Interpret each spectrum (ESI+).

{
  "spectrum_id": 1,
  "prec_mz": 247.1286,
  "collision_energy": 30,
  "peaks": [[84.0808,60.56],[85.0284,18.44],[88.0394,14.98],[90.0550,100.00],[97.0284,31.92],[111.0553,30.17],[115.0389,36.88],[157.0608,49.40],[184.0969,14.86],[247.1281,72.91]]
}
Best ion formula, uncertain: C10H19N2O5+. A better scan would help confirm this. Confidence 0.88.
Peak assignments: 84.0808 C5H10N+; 85.0284 C4H5O2+; 88.0394 C3H6NO2+; 90.0550 C3H8NO2+; 97.0284 C5H5O2+; 111.0553 C5H7N2O+; 115.0389 C5H7O3+; 157.0608 C6H9N2O3+ (C4H10O2 lost); 184.0969 C9H14NO3+ (CH5NO2 lost); 247.1281 C10H19N2O5+ precursor

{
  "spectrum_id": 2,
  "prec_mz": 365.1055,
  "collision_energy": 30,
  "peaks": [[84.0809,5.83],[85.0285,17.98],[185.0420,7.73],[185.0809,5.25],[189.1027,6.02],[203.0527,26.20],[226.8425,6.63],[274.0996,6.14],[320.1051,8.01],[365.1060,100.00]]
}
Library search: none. Formula: undetermined. Precursor loses C6H10O5 to 203.0527, C6H12O6 to 185.0420. Small ions: 85.0285 C4H5O2+, 84.0809 C5H10N+. Often a marker: 84.0809 (lysine or pipecolate immonium); isomers are possible.

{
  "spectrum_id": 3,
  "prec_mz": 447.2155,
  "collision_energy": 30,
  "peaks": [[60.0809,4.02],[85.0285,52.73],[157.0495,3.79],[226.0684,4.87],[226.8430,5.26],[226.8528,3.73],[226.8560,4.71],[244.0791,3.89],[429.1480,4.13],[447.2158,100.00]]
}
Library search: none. Formula candidates: C20H35N2O7S+ (72% of fragment height). Small ions: 157.0495 C7H9O4+, 85.0285 C4H5O2+, 60.0809 C3H10N+. Often a marker: 85.0285 (the acylcarnitine marker); isomers are possible.
